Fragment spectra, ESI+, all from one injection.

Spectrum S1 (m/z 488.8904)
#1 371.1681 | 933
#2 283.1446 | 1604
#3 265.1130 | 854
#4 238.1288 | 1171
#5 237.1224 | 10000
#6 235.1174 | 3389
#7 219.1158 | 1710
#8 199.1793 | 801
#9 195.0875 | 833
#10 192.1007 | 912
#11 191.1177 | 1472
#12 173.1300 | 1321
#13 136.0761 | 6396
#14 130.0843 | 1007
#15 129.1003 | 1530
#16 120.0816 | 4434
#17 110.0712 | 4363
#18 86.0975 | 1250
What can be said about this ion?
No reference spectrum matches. Formula: undetermined. Fragments with one fitting formula: 136.0761 C8H10NO+, 120.0816 C8H10N+, 86.0975 C5H12N+. Possible markers: 136.0761 (tyrosine immonium), 120.0816 (phenylalanine immonium). Observed at 258 s.

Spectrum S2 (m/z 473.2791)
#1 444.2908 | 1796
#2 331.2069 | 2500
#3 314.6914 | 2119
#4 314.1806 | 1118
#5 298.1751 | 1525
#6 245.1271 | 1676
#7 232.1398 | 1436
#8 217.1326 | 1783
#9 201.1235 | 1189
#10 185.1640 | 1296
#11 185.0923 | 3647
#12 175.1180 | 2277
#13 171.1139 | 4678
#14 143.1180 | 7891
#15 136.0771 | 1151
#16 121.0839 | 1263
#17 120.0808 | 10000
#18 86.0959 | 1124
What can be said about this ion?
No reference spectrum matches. Formula: undetermined. Fragments with one fitting formula: 120.0808 C8H10N+, 86.0959 C5H12N+. Possible markers: 120.0808 (phenylalanine immonium). Observed at 259 s.

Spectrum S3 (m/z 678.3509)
#1 480.2781 | 1418
#2 464.2903 | 759
#3 463.2671 | 1859 (C26H39O7+)
#4 462.2693 | 10000 (C22H40NO9+)
#5 338.2505 | 1113 (C20H36NOS+)
#6 337.2505 | 4104 (C24H33O+)
#7 319.2420 | 2239 (C24H31+)
#8 229.1548 | 813
#9 227.1453 | 1053 (C13H23OS+)
#10 199.1538 | 746
#11 177.0576 | 726 (C7H13O3S+)
#12 171.1170 | 786 (C13H15+)
#13 159.1184 | 1179
#14 147.1145 | 953
#15 136.0771 | 660
#16 129.1020 | 1199
#17 126.0212 | 1019 (C2H8NO3S+)
#18 120.0815 | 726 (C8H10N+)
Identity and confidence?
[M+H]+ of C32H55NO12S; a weak lead is CC(CCC(=O)NCCS(=O)(=O)O)C1CCC2C3C(O)CC4CC(OC5OC(CO)C(O)C(O)C5O)CCC4(C)C3CC(O)C12C or something close to it. Likely class: Steroids and steroid derivatives. Confidence 0.54. Observed at 259 s.
Candidates for C32H55NO12S [M+H]+, with the chance of each: CC(CCC(=O)NCCS(=O)(=O)O)C1CCC2C3C(O)CC4CC(OC5OC(CO)C(O)C(O)C5O)CCC4(C)C3CC(O)C12C (54%); something else (46%)

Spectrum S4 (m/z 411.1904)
#1 265.1547 | 325
#2 235.1400 | 460
#3 218.1139 | 499
#4 178.0567 | 903
#5 177.0534 | 10000 (C10H9O3+ feruloyl acylium)
#6 149.0592 | 694 (C9H9O2+)
#7 148.0486 | 419
#8 147.0444 | 4543 (C9H7O2+ coumaroyl acylium)
#9 146.0315 | 510
#10 145.0284 | 5117 (C9H5O2+)
#11 119.0490 | 735 (C8H7O+ (*C=Cc1ccc(O)cc1))
#12 117.0356 | 1048
Which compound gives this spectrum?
[M+H]+ of C23H26N2O5, probably COc1cc(C=CC(=O)NCCCCNC(=O)C=Cc2ccc(O)cc2)ccc1O. Likely class: Cinnamic acids and derivatives. Confidence 0.79. Observed at 260 s.
Candidates for C23H26N2O5 [M+H]+, with the chance of each: COc1cc(C=CC(=O)NCCCCNC(=O)C=Cc2ccc(O)cc2)ccc1O (79%); something else (21%)

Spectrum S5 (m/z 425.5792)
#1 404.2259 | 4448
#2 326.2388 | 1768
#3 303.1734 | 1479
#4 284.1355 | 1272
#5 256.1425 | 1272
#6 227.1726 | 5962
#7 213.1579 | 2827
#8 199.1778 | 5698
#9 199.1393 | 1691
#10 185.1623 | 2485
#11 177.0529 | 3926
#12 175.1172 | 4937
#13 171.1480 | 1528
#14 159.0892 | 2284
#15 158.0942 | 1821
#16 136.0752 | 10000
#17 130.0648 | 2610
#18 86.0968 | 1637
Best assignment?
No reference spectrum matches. Formula: undetermined. Fragments with one fitting formula: 130.0648 C9H8N+, 86.0968 C5H12N+. Possible markers: 130.0648 (indole methylene), 86.0968 (leucine or isoleucine immonium). Observed at 268 s.

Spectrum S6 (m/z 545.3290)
#1 518.1720 | 709
#2 517.2057 | 878
#3 516.1805 | 1154
#4 462.2579 | 633 (C24H36N3O6+ (C5H9N lost))
#5 317.1871 | 1135 (C18H25N2O3+)
#6 295.1434 | 533 (C18H19N2O2+)
#7 289.1902 | 1831 (C17H25N2O2+)
#8 229.1558 | 671 (C11H21N2O3+)
#9 210.1299 | 558
#10 209.1243 | 533 (C6H17N4O4+)
#11 208.0636 | 633
#12 178.1117 | 734
#13 177.1097 | 1536
#14 176.1063 | 10000 (C11H14NO+)
#15 169.1331 | 684 (C9H17N2O+)
#16 147.0434 | 878 (C9H7O2+)
#17 120.0816 | 2188 (C8H10N+)
#18 116.0717 | 903
Identity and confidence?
Ion formula probably C29H45N4O6+. This scan alone may not settle the call. Confidence 0.78. Observed at 272 s.

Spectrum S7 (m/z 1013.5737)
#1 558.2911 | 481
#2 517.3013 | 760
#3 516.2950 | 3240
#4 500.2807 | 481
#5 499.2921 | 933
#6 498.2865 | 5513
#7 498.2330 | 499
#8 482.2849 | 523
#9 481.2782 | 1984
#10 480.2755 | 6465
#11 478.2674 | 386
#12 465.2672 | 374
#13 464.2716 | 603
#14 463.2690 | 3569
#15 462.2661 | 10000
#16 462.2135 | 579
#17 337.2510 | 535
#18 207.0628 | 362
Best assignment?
Ion formula probably C52H89N2O13S2+. This ion alone may not settle the call. Confidence 0.81. Observed at 272 s.

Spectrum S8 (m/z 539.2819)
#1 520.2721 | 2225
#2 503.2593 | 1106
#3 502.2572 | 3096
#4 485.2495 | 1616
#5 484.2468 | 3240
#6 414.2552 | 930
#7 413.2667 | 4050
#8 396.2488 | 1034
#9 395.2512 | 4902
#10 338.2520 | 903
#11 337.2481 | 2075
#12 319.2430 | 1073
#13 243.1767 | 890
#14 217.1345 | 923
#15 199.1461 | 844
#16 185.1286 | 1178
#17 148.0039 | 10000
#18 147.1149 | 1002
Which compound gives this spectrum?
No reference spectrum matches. Formula: undetermined. Observed at 273 s.

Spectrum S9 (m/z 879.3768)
#1 879.3885 | 688 (C48H55N4O12+ precursor)
#2 703.3409 | 382
#3 617.2352 | 537
#4 616.2371 | 1985
#5 615.2324 | 5820
#6 588.2421 | 553
#7 587.2403 | 1505
#8 462.2693 | 961 (C22H40NO9+)
#9 440.1883 | 1272
#10 439.1864 | 4243 (C24H27N2O6+)
#11 412.1876 | 479
#12 411.1911 | 1473 (C23H27N2O5+)
#13 323.0914 | 2456
#14 265.1535 | 576 (C14H21N2O3+)
#15 248.1279 | 580 (C14H18NO3+)
#16 178.0568 | 1113
#17 177.0538 | 10000 (C10H9O3+)
#18 145.0284 | 410 (C9H5O2+)
Which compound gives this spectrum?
Ion C48H55N4O12+, likely [M+H]+ of C48H54N4O12; structure open. Confidence 0.73. Observed at 278 s.

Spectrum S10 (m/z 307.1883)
#1 259.1006 | 431
#2 192.1109 | 529
#3 177.0970 | 671
#4 175.1124 | 462
#5 163.1078 | 406
#6 152.0738 | 813
#7 151.0750 | 10000 (C9H11O2+)
#8 145.0308 | 579
#9 137.0360 | 431
#10 136.0741 | 671
#11 123.0785 | 1515 (C6H12NaO+)
#12 119.0479 | 862 (C8H7O+)
#13 108.0588 | 690
#14 107.0894 | 560
#15 105.0726 | 807
#16 95.0866 | 1003 (C7H11+)
#17 93.0709 | 419 (C7H9+)
#18 84.0822 | 443
What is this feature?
Ion formula probably C16H28NaO4+. This spectrum alone may not be enough to confirm it. Confidence 0.68. Observed at 285 s.

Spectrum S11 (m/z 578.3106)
#1 578.3191 | 1630
#2 560.3033 | 3169 (C29H47NNaO6S+ (H2O lost))
#3 543.2996 | 3059
#4 542.2918 | 10000
#5 526.2889 | 1190
#6 525.2919 | 1608
#7 524.2783 | 8057
#8 417.2986 | 1146
#9 416.2944 | 4070
#10 376.1492 | 997
#11 253.1947 | 1279
#12 189.1668 | 1227 (C11H25S+)
#13 187.1124 | 1131 (C13H15O+)
#14 148.0055 | 3943 (C4H6NO3S+)
#15 136.0751 | 1659 (C8H10NO+)
#16 129.1016 | 1168
#17 110.0737 | 1897
#18 86.0991 | 1541
Which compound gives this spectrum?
Ion formula probably C29H49NNaO7S+. This scan alone may not settle the call. Confidence 0.86. Observed at 288 s.

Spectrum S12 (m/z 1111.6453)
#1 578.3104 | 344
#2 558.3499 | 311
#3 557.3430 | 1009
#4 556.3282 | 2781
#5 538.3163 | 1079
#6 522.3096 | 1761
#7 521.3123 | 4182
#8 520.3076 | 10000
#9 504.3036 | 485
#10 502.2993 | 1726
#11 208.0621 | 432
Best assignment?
Composition C58H99N2O14S2+; not identified further. This ion alone may not settle the call. Much of the strong signal is not assigned to this ion. Observed at 289 s.

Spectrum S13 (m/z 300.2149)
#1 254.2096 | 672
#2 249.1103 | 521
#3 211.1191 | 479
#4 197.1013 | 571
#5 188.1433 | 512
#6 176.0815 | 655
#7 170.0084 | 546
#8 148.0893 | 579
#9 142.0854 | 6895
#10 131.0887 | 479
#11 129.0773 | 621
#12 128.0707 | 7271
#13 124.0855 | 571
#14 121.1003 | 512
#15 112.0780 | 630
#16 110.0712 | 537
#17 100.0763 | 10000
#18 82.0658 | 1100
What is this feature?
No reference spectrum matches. Candidate ion formulas, none certain: C16H30NO4+ 0.85. If right, neutral C16H29NO4, [M+H]+. Under C16H30NO4+: main product ions: 254.2096 C15H28NO2+, 188.1433 C13H18N+, 142.0854 C7H12NO2+, 128.0707 C6H10NO2+, 121.1003 C9H13+, 100.0763 C5H10NO+, 82.0658 C5H8N+. Observed at 289 s.

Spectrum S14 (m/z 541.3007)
#1 457.2993 | 1481
#2 426.2120 | 1393 (C24H30N2O5+•)
#3 354.2263 | 1338 (C19H32NO5+)
#4 313.1540 | 1377 (C18H21N2O3+)
#5 279.1643 | 3733 (C10H23N4O5+)
#6 263.1410 | 2722
#7 252.1752 | 1609
#8 251.1742 | 10000 (C14H23N2O2+)
#9 235.1411 | 1338
#10 207.1489 | 3042 (C12H19N2O+)
#11 155.0800 | 1433
#12 150.0912 | 1401 (C9H12NO+)
#13 148.0065 | 1616
#14 147.1183 | 1521
#15 139.0877 | 1481
#16 138.0936 | 5962
#17 120.0786 | 2866
#18 116.0668 | 1656
What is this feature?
Ion formula probably C29H41N4O6+. This scan alone may not settle the call. Confidence 0.73. Observed at 306 s.

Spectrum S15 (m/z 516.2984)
#1 463.2666 | 1346
#2 462.2628 | 2455
#3 337.2488 | 4104
#4 287.1753 | 1473
#5 259.1776 | 10000
#6 227.1777 | 1508 (C17H23+)
#7 213.1631 | 1194 (C16H21+)
#8 209.1297 | 1776
#9 209.1007 | 1246
#10 208.0667 | 2458
#11 199.1471 | 1489 (C15H19+)
#12 195.0893 | 1660 (C10H13NO3+•)
#13 159.1147 | 1373
#14 146.0950 | 2930
#15 126.0215 | 3818 (C2H8NO3S+)
#16 122.0713 | 1261 (C8H10O+•)
#17 112.1125 | 3630 (C7H14N+)
#18 110.0718 | 2578
Identity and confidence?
[M+H]+ of C26H45NO7S; probably Taurocholic acid, CC(CCC(=O)NCCS(=O)(=O)O)C1CCC2C3C(O)CC4CC(O)CCC4(C)C3CC(O)C12C or a near isomer. Likely class: Steroids and steroid derivatives. Confidence 0.73. Observed at 307 s.
Candidates for C26H45NO7S [M+H]+, with the chance of each: Taurocholic acid, CC(CCC(=O)NCCS(=O)(=O)O)C1CCC2C3C(O)CC4CC(O)CCC4(C)C3CC(O)C12C (14%); CC(CCC(=O)NCCS(=O)(=O)O)C1CCC2C3(O)CCC4CC(O)CCC4(C)C3CC(O)C12C (4%); something else (82%)

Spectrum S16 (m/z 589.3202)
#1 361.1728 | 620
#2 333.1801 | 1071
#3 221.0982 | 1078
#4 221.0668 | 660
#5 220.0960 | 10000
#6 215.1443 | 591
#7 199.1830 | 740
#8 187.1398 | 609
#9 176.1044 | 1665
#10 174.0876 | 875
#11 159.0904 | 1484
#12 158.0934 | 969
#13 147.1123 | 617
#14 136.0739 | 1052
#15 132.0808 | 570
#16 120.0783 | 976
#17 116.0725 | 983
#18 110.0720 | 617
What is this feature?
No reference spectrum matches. Formula: undetermined. Fragments with one fitting formula: 147.1123 C6H15N2O2+, 132.0808 C9H10N+. Observed at 307 s.

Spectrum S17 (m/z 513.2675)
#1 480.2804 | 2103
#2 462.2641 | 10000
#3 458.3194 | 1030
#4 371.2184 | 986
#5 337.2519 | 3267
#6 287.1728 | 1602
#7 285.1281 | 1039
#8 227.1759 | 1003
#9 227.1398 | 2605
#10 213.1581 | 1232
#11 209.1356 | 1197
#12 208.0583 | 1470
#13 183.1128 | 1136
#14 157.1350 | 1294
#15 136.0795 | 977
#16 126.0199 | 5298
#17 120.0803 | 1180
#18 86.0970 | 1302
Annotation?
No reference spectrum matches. Formula: undetermined. Fragments with one fitting formula: 120.0803 C8H10N+, 86.0970 C5H12N+. Observed at 312 s.

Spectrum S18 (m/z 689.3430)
#1 464.2719 | 752
#2 463.2699 | 2805
#3 462.2675 | 10000
#4 354.1762 | 477 (C14H28NO9+)
#5 352.1631 | 351
#6 338.2587 | 905
#7 337.2520 | 3960
#8 320.2432 | 351
#9 319.2439 | 1288
#10 227.1432 | 1196 (C16H19O+)
#11 213.1640 | 328
#12 211.1430 | 356
#13 209.1304 | 414 (C8H21N2O2S+)
#14 208.0652 | 525
#15 192.0663 | 2666 (C10H10NO3+)
#16 174.0530 | 668
#17 146.0607 | 638 (C9H8NO+)
#18 126.0256 | 557
What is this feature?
Ion formula probably C36H53N2O9S+. Confidence 0.53. Observed at 319 s.
Candidates for C36H52N2O9S [M+H]+, with the chance of each: CC(CCC(=O)NCCS(=O)(=O)O)C1CCC2C3C(O)CC4CC(OC(=O)CC5C(=O)Nc6ccccc65)CCC4(C)C3CC(O)C12C (in silico) (16%); something else (84%)

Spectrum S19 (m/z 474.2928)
#1 354.0389 | 917
#2 330.1541 | 671
#3 289.1346 | 655
#4 246.1476 | 2998 (C15H20NO2+)
#5 230.1532 | 811
#6 229.1490 | 1908
#7 228.0456 | 819
#8 219.1531 | 2089
#9 218.1520 | 10000
#10 187.1082 | 975 (C8H15N2O3+)
#11 175.1356 | 762
#12 152.0286 | 754
#13 145.0975 | 1105 (C6H13N2O2+)
#14 137.0495 | 729
#15 133.0899 | 770
#16 116.0707 | 5215 (C5H10NO2+)
#17 87.1038 | 647
#18 86.0967 | 8306 (C5H12N+)
Identity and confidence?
Ion C26H40N3O5+, likely [M+H]+ of C26H39N3O5; structure open. Likely class: Carboxylic acids and derivatives. This scan alone may not settle the call. Confidence 0.87. Observed at 319 s.

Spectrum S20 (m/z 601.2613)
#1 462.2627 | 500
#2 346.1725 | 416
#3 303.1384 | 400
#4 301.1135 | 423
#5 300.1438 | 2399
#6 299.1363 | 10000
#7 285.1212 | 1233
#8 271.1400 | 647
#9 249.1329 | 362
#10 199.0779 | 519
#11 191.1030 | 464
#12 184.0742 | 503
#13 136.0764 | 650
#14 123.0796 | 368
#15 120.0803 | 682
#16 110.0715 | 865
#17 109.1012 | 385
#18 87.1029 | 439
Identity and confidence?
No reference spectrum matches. Formula: undetermined. Fragments with one fitting formula: 136.0764 C8H10NO+, 120.0803 C8H10N+. Observed at 320 s.

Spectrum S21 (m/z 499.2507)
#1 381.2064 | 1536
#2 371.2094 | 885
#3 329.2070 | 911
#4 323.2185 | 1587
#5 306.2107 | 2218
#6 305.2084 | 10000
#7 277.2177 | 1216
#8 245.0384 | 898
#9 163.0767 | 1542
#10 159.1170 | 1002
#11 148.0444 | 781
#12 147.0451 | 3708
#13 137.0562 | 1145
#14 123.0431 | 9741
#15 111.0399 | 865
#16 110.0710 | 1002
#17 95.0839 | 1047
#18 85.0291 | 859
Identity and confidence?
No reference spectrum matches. Formula: undetermined. Losses from the precursor: C6H8O6 to 323.2185. Fragments with one fitting formula: 159.1170 C12H15+, 85.0291 C4H5O2+. Observed at 323 s.

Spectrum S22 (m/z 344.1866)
#1 241.1349 | 648
#2 240.1496 | 1862 (C17H20O+•)
#3 239.1423 | 10000 (C17H19O+)
#4 223.1851 | 623
#5 222.1833 | 2250
#6 205.1805 | 703
#7 145.0984 | 641
#8 145.0251 | 641
#9 139.0206 | 1708
#10 127.0225 | 635
#11 123.0295 | 641
#12 122.0561 | 641
#13 120.0744 | 567
#14 113.0049 | 666
#15 110.0613 | 696
#16 106.0678 | 746
#17 97.0114 | 660
#18 81.0715 | 728
What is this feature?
Ion formula probably C20H26NO4+. This scan alone may not settle the call. Confidence 0.76. Observed at 324 s.

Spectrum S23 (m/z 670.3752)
#1 670.3699 | 1580
#2 496.3442 | 407
#3 495.3466 | 1716
#4 494.3430 | 10000
#5 436.2782 | 359
#6 435.2724 | 1039 (C25H39O6+)
#7 351.2474 | 309
#8 334.2452 | 622
#9 333.2370 | 2590
#10 305.2474 | 548 (C20H33O2+)
#11 144.1052 | 431
#12 123.0429 | 455 (C7H7O2+)
#13 110.0692 | 555
What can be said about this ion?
Ion formula probably C34H56NO12+. Confidence 0.90. Observed at 324 s.

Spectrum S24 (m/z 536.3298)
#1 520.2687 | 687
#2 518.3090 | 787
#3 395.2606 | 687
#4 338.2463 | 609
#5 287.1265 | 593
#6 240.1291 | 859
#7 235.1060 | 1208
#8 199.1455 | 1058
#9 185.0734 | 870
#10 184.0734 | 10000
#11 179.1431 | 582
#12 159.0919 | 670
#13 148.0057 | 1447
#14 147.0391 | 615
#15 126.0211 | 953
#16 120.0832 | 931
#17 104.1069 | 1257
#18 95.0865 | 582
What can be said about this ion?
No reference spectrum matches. Formula: undetermined. Fragments with one fitting formula: 104.1069 C5H14NO+, 95.0865 C7H11+. Observed at 326 s.

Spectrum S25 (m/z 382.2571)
#1 233.1190 | 1873
#2 232.1168 | 10000 (C10H18NO5+)
#3 173.0450 | 1134 (C7H9O5+)
#4 161.1288 | 1191
#5 145.1028 | 801
#6 144.0942 | 1378 (C11H12+•)
#7 135.1160 | 1223 (C10H15+)
#8 131.0868 | 1348
#9 129.0724 | 869
#10 121.1028 | 853
#11 119.0877 | 3147
#12 117.0700 | 833 (C9H9+)
#13 109.0637 | 926 (C7H9O+)
#14 105.0713 | 1243
#15 95.0865 | 1353 (C7H11+)
#16 93.0696 | 1093 (C7H9+)
#17 91.0543 | 1124 (C7H7+)
#18 85.0301 | 3381
Best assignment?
Ion formula probably C21H36NO5+. This scan alone may not settle the call. Confidence 0.85. Observed at 328 s.

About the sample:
Organism: Mus musculus
MS platform: maXis
Study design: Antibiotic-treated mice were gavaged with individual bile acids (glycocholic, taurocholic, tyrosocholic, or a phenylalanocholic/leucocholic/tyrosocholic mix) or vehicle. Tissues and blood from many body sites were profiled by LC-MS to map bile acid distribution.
Health: healthy
Background: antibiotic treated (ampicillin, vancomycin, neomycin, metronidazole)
Extract: methanol-water (7:3)
Treatment: gavage of Taurocholic acid
Method: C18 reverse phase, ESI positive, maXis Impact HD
Material: ileum
Title: Antibiotic Mice All Tissue
Repository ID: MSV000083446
